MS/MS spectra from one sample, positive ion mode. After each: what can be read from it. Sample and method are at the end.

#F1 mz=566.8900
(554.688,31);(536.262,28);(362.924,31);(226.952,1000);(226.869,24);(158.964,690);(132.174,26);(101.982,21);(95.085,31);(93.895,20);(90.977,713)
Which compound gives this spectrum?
Likely inorganic or metal-containing ion. tR 796 s.

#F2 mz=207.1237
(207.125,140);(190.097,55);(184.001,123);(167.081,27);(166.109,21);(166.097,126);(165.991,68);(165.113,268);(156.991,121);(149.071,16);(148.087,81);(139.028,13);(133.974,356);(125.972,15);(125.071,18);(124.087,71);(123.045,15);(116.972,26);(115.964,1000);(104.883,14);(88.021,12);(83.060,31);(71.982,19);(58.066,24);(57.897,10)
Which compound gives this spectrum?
Composition C10H15N4O+; not identified further. Another ion of the same compound would help confirm this. Some main peaks are unassigned, so the spectrum may be mixed. tR 805 s.

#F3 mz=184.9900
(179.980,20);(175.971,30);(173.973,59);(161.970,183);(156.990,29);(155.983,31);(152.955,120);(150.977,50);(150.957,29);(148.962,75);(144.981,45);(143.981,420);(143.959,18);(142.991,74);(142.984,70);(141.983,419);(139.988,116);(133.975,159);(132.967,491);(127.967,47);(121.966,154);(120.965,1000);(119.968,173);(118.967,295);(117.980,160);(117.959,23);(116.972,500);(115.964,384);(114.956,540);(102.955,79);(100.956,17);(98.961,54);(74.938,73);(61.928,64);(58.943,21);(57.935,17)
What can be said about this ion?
Likely inorganic or metal-containing ion. tR 810 s.

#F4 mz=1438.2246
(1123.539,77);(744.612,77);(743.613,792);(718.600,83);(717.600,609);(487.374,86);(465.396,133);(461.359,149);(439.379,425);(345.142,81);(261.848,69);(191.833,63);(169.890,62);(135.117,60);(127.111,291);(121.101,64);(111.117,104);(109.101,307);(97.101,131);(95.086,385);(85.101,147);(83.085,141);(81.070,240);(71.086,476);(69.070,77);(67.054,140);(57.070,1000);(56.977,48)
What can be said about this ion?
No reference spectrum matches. No confident formula. Small ions: 135.117 C10H15+, 121.101 C9H13+, 111.117 C8H15+, 109.101 C8H13+, 97.101 C7H13+, 95.086 C7H11+, 85.101 C6H13+, 83.085 C6H11+, 81.070 C6H9+, 71.086 C5H11+, 69.070 C5H9+, 67.054 C5H7+, 57.070 C4H9+. tR 793 s.

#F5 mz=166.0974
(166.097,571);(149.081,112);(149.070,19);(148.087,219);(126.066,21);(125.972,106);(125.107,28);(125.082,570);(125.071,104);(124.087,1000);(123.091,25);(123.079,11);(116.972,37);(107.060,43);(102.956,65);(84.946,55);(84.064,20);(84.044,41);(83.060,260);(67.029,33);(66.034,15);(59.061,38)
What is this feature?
Ion C8H12N3O+, likely [M+H]+ of C8H11N3O; structure open. tR 791 s.
Candidates for C8H11N3O [M+H]+, with the chance of each: N-(2,5-dimethylpyrimidin-4-yl)acetamide, CC(=O)Nc1nc(C)ncc1C (in silico), p=0.09; CC(=O)Nc1cnc(C)nc1C (in silico), p=0.04; CC(=O)Nc1nc(C)cnc1C (in silico), p=0.04; none of these, p=0.83
Assigned peaks: 83.060 = C4H7N2+; 84.044 = C4H6NO+; 107.060 = C6H7N2+; 124.087 = C6H10N3+; 125.071 = C6H9N2O+; 148.087 = C8H10N3+; 166.097 = C8H12N3O+ precursor

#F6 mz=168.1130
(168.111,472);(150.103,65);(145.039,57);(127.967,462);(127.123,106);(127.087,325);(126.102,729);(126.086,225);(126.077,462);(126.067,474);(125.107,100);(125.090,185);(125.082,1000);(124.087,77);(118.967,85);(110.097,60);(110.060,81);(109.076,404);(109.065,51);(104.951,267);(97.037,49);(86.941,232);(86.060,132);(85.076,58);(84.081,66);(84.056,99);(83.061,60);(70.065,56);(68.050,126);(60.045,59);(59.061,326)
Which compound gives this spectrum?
Composition C8H14N3O+; not identified further. Another ion of the same compound would help confirm this. tR 808 s.

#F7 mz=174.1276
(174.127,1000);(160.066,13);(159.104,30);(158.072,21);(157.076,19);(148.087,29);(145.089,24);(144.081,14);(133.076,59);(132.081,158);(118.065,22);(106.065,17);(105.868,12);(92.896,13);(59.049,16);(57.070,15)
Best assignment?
Ion C12H16N+, likely [M+H]+ of C12H15N; structure open. tR 806 s.
Candidates for C12H15N [M+H]+, with the chance of each: 2,2,4-Trimethyl-1,2-dihydroquinoline, CC1=CC(C)(C)Nc2ccccc21, p=0.30; none of these, p=0.70
Assigned peaks: 57.070 = C4H9+; 106.065 = C7H8N+; 118.065 = C8H8N+; 132.081 = C9H10N+; 144.081 = C10H10N+; 145.089 = C10H11N+•; 159.104 = C11H13N+•; 174.127 = C12H16N+ precursor

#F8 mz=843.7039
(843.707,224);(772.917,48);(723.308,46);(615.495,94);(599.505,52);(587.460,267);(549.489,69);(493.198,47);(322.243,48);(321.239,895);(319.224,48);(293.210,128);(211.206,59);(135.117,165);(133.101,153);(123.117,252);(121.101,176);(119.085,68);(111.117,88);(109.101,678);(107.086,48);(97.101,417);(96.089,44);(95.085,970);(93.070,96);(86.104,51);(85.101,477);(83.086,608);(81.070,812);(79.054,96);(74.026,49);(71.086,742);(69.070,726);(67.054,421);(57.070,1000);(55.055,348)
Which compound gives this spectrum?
Tentative composition C51H96NaO7+. tR 802 s.
Assigned peaks: 55.055 = C4H7+; 57.070 = C4H9+; 67.054 = C5H7+; 69.070 = C5H9+; 71.086 = C5H11+; 79.054 = C6H7+; 81.070 = C6H9+; 83.086 = C6H11+; 85.101 = C6H13+; 93.070 = C7H9+; 95.085 = C7H11+; 97.101 = C7H13+; 107.086 = C8H11+; 109.101 = C8H13+; 111.117 = C8H15+; 119.085 = C9H11+; 121.101 = C9H13+; 123.117 = C9H15+; 133.101 = C10H13+; 135.117 = C10H15+; 211.206 = C14H27O+; 319.224 = C18H32NaO3+; 321.239 = C18H34NaO3+; 549.489 = C35H65O4+; 615.495 = C37H68NaO5+; 843.707 = C51H96NaO7+ precursor

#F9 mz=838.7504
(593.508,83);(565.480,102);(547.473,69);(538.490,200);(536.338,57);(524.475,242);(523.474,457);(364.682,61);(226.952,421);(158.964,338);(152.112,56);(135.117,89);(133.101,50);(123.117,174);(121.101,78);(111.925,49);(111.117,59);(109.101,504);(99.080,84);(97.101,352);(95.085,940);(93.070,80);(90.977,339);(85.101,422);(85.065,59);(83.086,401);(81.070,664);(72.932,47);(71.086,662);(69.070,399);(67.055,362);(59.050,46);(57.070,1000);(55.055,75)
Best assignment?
Ion C51H100NO7+, likely [M+NH4]+ of C51H96O7; structure open. tR 799 s.
Assigned peaks: 55.055 = C4H7+; 57.070 = C4H9+; 59.050 = C3H7O+; 67.055 = C5H7+; 69.070 = C5H9+; 71.086 = C5H11+; 81.070 = C6H9+; 83.086 = C6H11+; 85.065 = C5H9O+; 85.101 = C6H13+; 93.070 = C7H9+; 95.085 = C7H11+; 97.101 = C7H13+; 99.080 = C6H11O+; 109.101 = C8H13+; 111.117 = C8H15+; 121.101 = C9H13+; 123.117 = C9H15+; 133.101 = C10H13+; 135.117 = C10H15+; 523.474 = C33H63O4+; 565.480 = C35H65O5+

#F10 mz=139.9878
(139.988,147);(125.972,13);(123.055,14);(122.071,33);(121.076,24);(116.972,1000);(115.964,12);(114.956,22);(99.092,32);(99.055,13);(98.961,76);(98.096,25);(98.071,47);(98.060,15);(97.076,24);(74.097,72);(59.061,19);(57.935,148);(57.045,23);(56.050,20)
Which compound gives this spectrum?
Reads as nickel adduct ion (NiC4H6N2+). tR 797 s.

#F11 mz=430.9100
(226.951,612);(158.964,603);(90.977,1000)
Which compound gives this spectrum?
Likely inorganic or metal-containing ion. tR 808 s.

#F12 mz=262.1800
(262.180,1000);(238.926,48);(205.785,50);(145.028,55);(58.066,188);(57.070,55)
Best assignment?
Composition C16H24NO2+; not identified further. tR 805 s.
Candidates for C16H25NO3 [M+H-H2O]+, with the chance of each: Axomadol, COc1cccc(C2(O)CC(O)CCC2CN(C)C)c1, p=0.30; none of these, p=0.70
Assigned peaks: 57.070 = C4H9+; 58.066 = C3H8N+; 262.180 = C16H24NO2+ precursor

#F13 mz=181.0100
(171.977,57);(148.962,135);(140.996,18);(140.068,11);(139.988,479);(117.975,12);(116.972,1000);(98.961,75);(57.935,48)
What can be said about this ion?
Likely inorganic or metal-containing ion. tR 802 s.

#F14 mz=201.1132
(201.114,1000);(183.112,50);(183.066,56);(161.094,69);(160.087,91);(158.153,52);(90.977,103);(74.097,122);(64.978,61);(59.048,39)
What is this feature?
Tentative composition C11H13N4+. This spectrum alone may not be enough to confirm it. tR 800 s.

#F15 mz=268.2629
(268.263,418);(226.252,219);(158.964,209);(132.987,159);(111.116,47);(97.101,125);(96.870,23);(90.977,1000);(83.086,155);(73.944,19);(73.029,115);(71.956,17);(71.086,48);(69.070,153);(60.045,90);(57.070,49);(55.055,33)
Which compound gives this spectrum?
Tentative composition C17H34NO+. This spectrum alone may not be enough to confirm it. Some main peaks are unassigned, so the spectrum may be mixed. tR 804 s.

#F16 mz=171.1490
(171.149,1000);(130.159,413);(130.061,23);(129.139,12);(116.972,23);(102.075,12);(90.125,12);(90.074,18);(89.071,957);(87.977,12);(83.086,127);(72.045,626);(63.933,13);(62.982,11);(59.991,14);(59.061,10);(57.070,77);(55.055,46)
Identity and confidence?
Tentatively 3-Cyclohexyl-1,1-dimethylurea, CN(C)C(=O)NC1CCCCC1 or a related isomer (C9H18N2O, [M+H]+). tR 807 s.
Candidates for C9H18N2O [M+H]+, with the chance of each: 3-Cyclohexyl-1,1-dimethylurea, CN(C)C(=O)NC1CCCCC1, p=0.27; none of these, p=0.73
Assigned peaks: 55.055 = C4H7+; 57.070 = C4H9+; 72.045 = C3H6NO+; 83.086 = C6H11+; 89.071 = C3H9N2O+; 171.149 = C9H19N2O+ precursor

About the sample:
Acquired on: Q Exactive
Run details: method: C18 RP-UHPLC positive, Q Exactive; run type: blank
Project: cheese cultures - Jan 2018
